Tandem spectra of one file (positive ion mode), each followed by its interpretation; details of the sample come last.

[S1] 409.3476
55.0560 (18, C4H7+), 57.0713 (7, C4H9+), 69.0708 (19, C5H9+), 83.0862 (100, C6H11+), 97.1005 (13, C7H13+), 109.1006 (9, C8H13+), 121.0640 (45, C8H9O+), 135.1157 (7, C10H15+), 147.0797 (7, C10H11O+), 409.3455 (16, C29H45O+ (precursor))
Identity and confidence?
Tentatively CCC(C=CC(C)C1CCC2C3CCC4=CC(=O)C=CC4(C)C3CCC12C)C(C)C (C29H44O, [M+H]+). Class: Steroids and steroid derivatives. Estimated probability 0.58. RT = 10.2 min.
Ranked candidates for C29H44O [M+H]+: CCC(C=CC(C)C1CCC2C3CCC4=CC(=O)C=CC4(C)C3CCC12C)C(C)C 58% | CCC(C=CC(C)C1CCC2C3CC(=O)C4=CC=CCC4(C)C3CCC12C)C(C)C 6% | CCC(C=CC(C)C1CCC2C3CCC4=CC=CC(=O)C4(C)C3CCC12C)C(C)C 5% | something else 31%

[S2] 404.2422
105.0699 (64, C8H9+), 107.0498 (68, C7H7O+), 121.0640 (44, C8H9O+), 133.0656 (68, C9H9O+), 135.0789 (21, C9H11O+), 145.0641 (22, C10H9O+), 147.0805 (46, C10H11O+), 163.0755 (100, C10H11O2+), 237.1534 (23), 263.1598 (18)
Annotation?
Ion C23H34NO5+, likely [M+H]+ of C23H33NO5; structure open. Estimated probability 0.88. RT = 10.3 min

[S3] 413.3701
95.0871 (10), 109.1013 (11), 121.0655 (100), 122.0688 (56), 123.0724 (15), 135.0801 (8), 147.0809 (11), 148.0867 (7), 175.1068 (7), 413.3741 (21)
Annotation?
Tentative composition C29H47O+. The selected precursor is its M+2 isotope peak. Estimated probability 0.69. RT = 10.4 min

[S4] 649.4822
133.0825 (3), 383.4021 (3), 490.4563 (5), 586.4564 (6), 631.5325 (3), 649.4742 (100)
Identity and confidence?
Ion C40H66NaO5+, likely [M+Na]+ of C40H66O5; structure open. Class: Prenol lipids. This ion alone may not settle the call. Estimated probability 0.80. RT = 10.3 min

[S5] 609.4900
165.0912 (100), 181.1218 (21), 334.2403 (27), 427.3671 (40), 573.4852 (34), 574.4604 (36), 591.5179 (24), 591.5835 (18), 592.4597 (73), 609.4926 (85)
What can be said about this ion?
Tentative composition C40H65O4+. This scan alone may not settle the call. RT = 10.2 min

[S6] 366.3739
69.0718 (20), 83.0855 (21, C6H11+), 95.0858 (17, C7H11+), 97.1022 (16, C7H13+), 133.0652 (19), 135.1179 (16, C10H15+), 149.1325 (14, C11H17+), 331.3362 (38, C24H43+ (loss of H2O + NH3)), 349.3520 (40), 366.3714 (100, C24H48NO+ (precursor))
Which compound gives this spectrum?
Ion formula C24H48NO+; adduct and structure open. Class: Fatty Acyls. Estimated probability 1.00. RT = 10.2 min

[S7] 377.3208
69.0713 (64, C5H9+), 81.0718 (20), 83.0868 (24, C6H11+), 157.1029 (19, C12H13+), 251.1811 (23, C19H23+), 252.1876 (25), 253.1935 (20, C19H25+), 293.2298 (27), 307.2441 (16, C23H31+ (loss of C5H10)), 377.3182 (100, C28H41+ (precursor))
What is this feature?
Ion C28H41+, likely [M+H-2H2O]+ of C28H44O2; structure open. Class: Steroids and steroid derivatives. Estimated probability 0.81. RT = 10.2 min.
Ranked candidates for C28H44O2 [M+H-2H2O]+: 5,6-Epoxyergosterol, CC(C)C(C)C=CC(C)C1CCC2C3=CC4OC45CC(O)CCC5(C)C3CCC21C 10% | CC(C)C(C)C=CC(C)C1CCC2C3=CCC4(O)CC(O)CCC4(C)C3=CCC21C (in silico) 4% | CC(C)C(C)C=CC(C)C1CCC2C3=CC(O)C4=CC(O)CCC4(C)C3CCC21C (in silico) 4% | something else 82%

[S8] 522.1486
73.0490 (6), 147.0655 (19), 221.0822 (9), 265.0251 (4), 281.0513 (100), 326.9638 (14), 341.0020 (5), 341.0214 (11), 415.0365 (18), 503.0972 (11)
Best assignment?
Reads as siloxane background ion. Estimated probability 0.95. RT = 10.3 min

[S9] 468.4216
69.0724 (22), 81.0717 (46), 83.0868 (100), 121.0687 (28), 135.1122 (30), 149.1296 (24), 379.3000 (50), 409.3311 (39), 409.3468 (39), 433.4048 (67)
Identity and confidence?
Tentative composition C32H54NO+. Some main peaks are unassigned, so the spectrum may be mixed. RT = 10.2 min

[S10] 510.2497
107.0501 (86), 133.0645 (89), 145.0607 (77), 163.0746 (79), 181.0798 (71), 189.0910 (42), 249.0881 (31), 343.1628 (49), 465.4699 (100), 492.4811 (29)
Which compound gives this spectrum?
Ion formula C29H36NO7+; adduct and structure open. This scan alone may not settle the call. RT = 10.3 min

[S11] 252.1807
45.0366 (23), 57.0765 (6), 73.0301 (100, C3H5O2+), 89.0609 (49, C4H9O2+), 101.0957 (27, C6H13O+), 133.0859 (7, C6H13O3+), 151.0927 (13), 207.1575 (22, C10H23O4+ (loss of CH3NO)), 224.0967 (9), 235.1604 (14)
Best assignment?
Tentatively 2-[2-(2-butoxyethoxy)ethoxy]ethyl formate, CCCCOCCOCCOCCOC=O (C11H22O5, [M+NH4]+). Class: Carboxylic acids and derivatives. Estimated probability 0.52. RT = 10.3 min.
Ranked candidates for C11H22O5 [M+NH4]+: 2-[2-(2-butoxyethoxy)ethoxy]ethyl formate, CCCCOCCOCCOCCOC=O 52% | something else 48%

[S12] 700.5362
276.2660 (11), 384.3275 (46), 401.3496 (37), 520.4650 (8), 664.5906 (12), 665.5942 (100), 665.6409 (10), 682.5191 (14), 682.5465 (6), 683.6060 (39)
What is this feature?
Tentative composition C39H74NO9+. Some main peaks are unassigned, so the spectrum may be mixed. RT = 10.3 min

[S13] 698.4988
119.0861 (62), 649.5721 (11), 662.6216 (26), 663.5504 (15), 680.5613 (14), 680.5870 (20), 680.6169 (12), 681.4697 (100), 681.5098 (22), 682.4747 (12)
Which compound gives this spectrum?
Losses from the precursor: NH3 to 681.4697. By mass alone: 119.0861 C9H11+. Ranked ion formulas (unconfirmed): C42H68NO7+ (48% of fragment height). RT = 10.3 min

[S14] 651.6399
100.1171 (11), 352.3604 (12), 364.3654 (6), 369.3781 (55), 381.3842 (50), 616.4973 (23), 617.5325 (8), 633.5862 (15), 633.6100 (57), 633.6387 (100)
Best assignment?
Ion formula C41H83N2O3+; adduct and structure open. This scan alone may not settle the call. RT = 10.3 min

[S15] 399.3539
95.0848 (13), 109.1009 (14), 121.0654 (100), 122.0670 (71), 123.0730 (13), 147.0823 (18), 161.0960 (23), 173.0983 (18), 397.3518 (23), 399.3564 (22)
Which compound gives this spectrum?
Tentative composition C28H45O+. The selected precursor is its M+2 isotope peak. Estimated probability 0.61. RT = 10.2 min

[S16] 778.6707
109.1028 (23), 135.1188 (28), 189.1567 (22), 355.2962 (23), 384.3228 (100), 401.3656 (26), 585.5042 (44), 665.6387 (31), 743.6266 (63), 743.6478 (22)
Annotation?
By mass alone: 109.1028 C8H13+. RT = 10.3 min

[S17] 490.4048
80.0509 (100, C5H6N+), 100.1137 (2), 121.0648 (21, C8H9O+), 135.0808 (4, C9H11O+), 147.0831 (4), 161.0952 (4, C11H13O+), 165.1646 (2), 215.1364 (4), 231.1750 (3), 411.3606 (33, C29H47O+ (loss of C5H5N))
What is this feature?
Tentative composition C34H52NO+. Estimated probability 0.77. RT = 10.4 min

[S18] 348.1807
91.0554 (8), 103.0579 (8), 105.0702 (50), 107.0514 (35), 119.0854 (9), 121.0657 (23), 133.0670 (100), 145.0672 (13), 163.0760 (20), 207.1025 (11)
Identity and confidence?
Ion C19H26NO5+, likely [M+NH4]+ of C19H22O5; structure open. Some main peaks are unassigned, so the spectrum may be mixed. RT = 10.3 min

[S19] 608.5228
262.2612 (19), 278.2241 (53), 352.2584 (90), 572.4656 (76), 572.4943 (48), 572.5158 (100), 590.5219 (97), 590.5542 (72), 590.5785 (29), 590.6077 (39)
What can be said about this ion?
Unassigned. RT = 10.3 min

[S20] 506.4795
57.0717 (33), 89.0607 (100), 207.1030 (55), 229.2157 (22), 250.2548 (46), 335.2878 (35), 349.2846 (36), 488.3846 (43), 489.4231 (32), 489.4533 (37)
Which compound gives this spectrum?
Losses from the precursor: NH3 to 489.4533. By mass alone: 89.0607 C4H9O2+. RT = 10.2 min

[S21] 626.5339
95.0849 (4, C7H11+), 279.2320 (13, C18H31O2+), 281.0464 (4), 313.2722 (28, C19H37O3+), 353.2758 (6), 573.4898 (22, C37H65O4+ (loss of 2 H2O + NH3)), 591.5010 (100, C37H67O5+ (loss of H2O + NH3)), 608.5676 (4), 609.4725 (3), 609.5066 (10, C37H69O6+ (loss of NH3))
Annotation?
Tentative composition C37H72NO6+. RT = 10.3 min

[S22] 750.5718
264.2693 (5, C18H34N+), 282.2725 (3), 282.2835 (7), 552.4897 (10), 552.5090 (7, C38H66NO+), 570.4786 (3), 570.5087 (58, C34H68NO5+), 588.5201 (100, C34H70NO6+), 732.5334 (4), 750.5645 (14, C40H80NO11+ (precursor))
Best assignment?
A weak lead: HexCer 34:0;O5, C40H79NO11, [M+H]+. Estimated probability 0.80. RT = 10.3 min

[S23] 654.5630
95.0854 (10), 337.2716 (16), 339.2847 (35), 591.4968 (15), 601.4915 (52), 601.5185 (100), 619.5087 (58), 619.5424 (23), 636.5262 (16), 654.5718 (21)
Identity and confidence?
Tentative composition C39H76NO6+. This scan alone may not settle the call. RT = 10.3 min

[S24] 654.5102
133.0662 (27, C9H9O+), 163.0785 (40), 335.2614 (90), 339.1618 (32), 339.2889 (45, C21H39O3+), 601.5032 (73), 601.5246 (85), 619.4630 (34), 619.5336 (100), 636.6078 (35)
Identity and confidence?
Tentative composition C41H68NO5+. This scan alone may not settle the call. Estimated probability 0.69. RT = 10.2 min

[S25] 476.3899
80.0511 (100, C5H6N+), 81.0736 (3), 95.0878 (5), 121.0660 (32, C8H9O+), 147.0786 (5, C8H12NaO+), 151.1487 (6, C11H19+), 207.2003 (6), 307.1164 (5), 397.3495 (27, C28H45O+ (loss of C3H6NNa)), 459.2884 (4)
What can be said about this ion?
Tentative composition C31H51NNaO+. This ion alone may not settle the call. Estimated probability 0.53. RT = 10.2 min

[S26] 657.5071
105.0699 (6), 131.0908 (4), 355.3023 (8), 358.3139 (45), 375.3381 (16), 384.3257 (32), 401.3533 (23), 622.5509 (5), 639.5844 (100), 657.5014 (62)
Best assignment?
Tentative composition C39H70NaO6+. This ion alone may not settle the call. Some main peaks are unassigned, so the spectrum may be mixed. RT = 10.3 min

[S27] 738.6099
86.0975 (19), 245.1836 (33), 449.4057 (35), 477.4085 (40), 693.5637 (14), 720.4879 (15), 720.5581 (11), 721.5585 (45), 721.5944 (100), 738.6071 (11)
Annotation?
Tentative composition C41H80N5O6+. This scan alone may not settle the call. RT = 10.2 min

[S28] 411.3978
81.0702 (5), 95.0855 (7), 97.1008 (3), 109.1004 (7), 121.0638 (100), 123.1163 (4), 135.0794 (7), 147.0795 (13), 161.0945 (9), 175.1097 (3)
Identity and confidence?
By mass alone: 81.0702 C6H9+. Ranked ion formulas (unconfirmed): C25H51N2O2+ (87% of fragment height). RT = 10.3 min

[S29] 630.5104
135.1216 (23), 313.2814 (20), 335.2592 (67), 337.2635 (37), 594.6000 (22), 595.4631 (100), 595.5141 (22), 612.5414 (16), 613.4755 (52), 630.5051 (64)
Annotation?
Ion formula C39H68NO5+; adduct and structure open. RT = 10.3 min

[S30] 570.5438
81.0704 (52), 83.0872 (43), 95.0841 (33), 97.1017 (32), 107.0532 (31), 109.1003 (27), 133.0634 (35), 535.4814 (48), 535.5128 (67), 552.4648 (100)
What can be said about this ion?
By mass alone: 97.1017 C7H13+, 83.0872 C6H11+, 81.0704 C6H9+. RT = 10.2 min

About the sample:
Source given for the study: unidentified soil organisms
Instrument: TripleTOF 5600
Material: soil
Method: positive mode, TripleTOF 5600
Title: Nitrogen deposition soil samples
MassIVE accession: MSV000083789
